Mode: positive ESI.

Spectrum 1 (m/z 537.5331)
{"mz": [281.2959, 282.2791, 283.2819, 284.2889, 299.3054, 300.3109, 537.5372], "intensity": [217, 999, 217, 26, 218, 46, 802], "ion": ["C18H37N2+", "C18H36NO+", "", "", "C18H39N2O+", "", "precursor"]}
Assignment: [M+H]+ of C34H68N2O2; a weak lead is N-[2-(hexadecanoylamino)ethyl]hexadecanamide, CCCCCCCCCCCCCCCC(=O)NCCNC(=O)CCCCCCCCCCCCCCC or something close to it. (p = 0.51). Retention time: 7.2 min.
Chance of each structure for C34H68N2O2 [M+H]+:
  N-[2-(hexadecanoylamino)ethyl]hexadecanamide, CCCCCCCCCCCCCCCC(=O)NCCNC(=O)CCCCCCCCCCCCCCC 0.40
  none of these 0.60

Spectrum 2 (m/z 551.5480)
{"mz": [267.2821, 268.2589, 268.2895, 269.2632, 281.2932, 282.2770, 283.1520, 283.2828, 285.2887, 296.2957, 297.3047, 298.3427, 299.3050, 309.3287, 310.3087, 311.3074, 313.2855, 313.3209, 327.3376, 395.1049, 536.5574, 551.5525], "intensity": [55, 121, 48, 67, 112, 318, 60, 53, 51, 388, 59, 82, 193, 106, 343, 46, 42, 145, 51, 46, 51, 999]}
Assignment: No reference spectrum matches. Candidate ion formulas, none certain: C35H71N2O2+ (60% of fragment height). Retention time: 8.8 min.

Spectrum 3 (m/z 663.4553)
{"mz": [174.1203, 251.0465, 304.1340, 311.2997, 327.0758, 328.0787, 383.1426, 384.1494, 439.2065, 440.2107, 441.2196, 495.2676, 496.2656, 537.5411, 551.3293, 552.3348, 607.3947, 608.3941, 609.3923, 643.5867, 644.5911, 663.4559], "intensity": [27, 53, 29, 35, 204, 77, 224, 27, 258, 53, 30, 573, 90, 26, 255, 147, 346, 124, 50, 28, 40, 999], "ion": ["", "C12H12O4P+", "", "", "C18H16O4P+", "", "C22H24O4P+", "", "", "", "C26H34O4P+", "C30H40O4P+", "", "", "C34H48O4P+", "C34H49O4P+•", "C38H56O4P+ (loss of C4H8)", "C38H57O4P+•", "", "", "", "precursor"]}
Assignment: Likely Tris(2,4-di-tert-butylphenyl)phosphate, CC(C)(C)c1ccc(OP(=O)(Oc2ccc(C(C)(C)C)cc2C(C)(C)C)Oc2ccc(C(C)(C)C)cc2C(C)(C)C)c(C(C)(C)C)c1 (C42H63O4P, [M+H]+). Likely class: Organic phosphoric acids and derivatives. (p = 0.80). Retention time: 7.1 min.
Chance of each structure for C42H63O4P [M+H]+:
  Tris(2,4-di-tert-butylphenyl)phosphate, CC(C)(C)c1ccc(OP(=O)(Oc2ccc(C(C)(C)C)cc2C(C)(C)C)Oc2ccc(C(C)(C)C)cc2C(C)(C)C)c(C(C)(C)C)c1 0.80
  none of these 0.20

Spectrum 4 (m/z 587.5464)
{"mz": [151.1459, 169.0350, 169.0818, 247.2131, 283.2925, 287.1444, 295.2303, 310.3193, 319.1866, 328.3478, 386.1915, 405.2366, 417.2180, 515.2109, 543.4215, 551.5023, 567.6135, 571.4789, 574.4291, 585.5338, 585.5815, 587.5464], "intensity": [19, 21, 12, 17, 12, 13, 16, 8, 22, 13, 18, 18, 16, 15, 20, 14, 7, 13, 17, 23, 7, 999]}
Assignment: Ion formula C36H72N2NaO2+; adduct and structure open. This ion alone may not settle the call. Retention time: 9.5 min.

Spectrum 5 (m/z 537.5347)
{"mz": [281.2953, 282.2792, 283.2808, 299.3041, 300.3078, 310.3069, 537.5361], "intensity": [154, 999, 206, 316, 76, 23, 674], "ion": ["C18H37N2+", "C18H36NO+", "", "C18H39N2O+", "", "", "precursor"]}
Assignment: [M+H]+ of C34H68N2O2; a weak lead is N-[2-(hexadecanoylamino)ethyl]hexadecanamide, CCCCCCCCCCCCCCCC(=O)NCCNC(=O)CCCCCCCCCCCCCCC or something close to it. Likely class: Fatty Acyls. (p = 0.51). Retention time: 6.6 min.
Chance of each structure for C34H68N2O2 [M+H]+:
  N-[2-(hexadecanoylamino)ethyl]hexadecanamide, CCCCCCCCCCCCCCCC(=O)NCCNC(=O)CCCCCCCCCCCCCCC 0.40
  none of these 0.60

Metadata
Acquired on: maXis
Run details: run type: blank
Dataset: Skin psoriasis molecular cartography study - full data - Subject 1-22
Tags: Skin, Psoriasis
Accession: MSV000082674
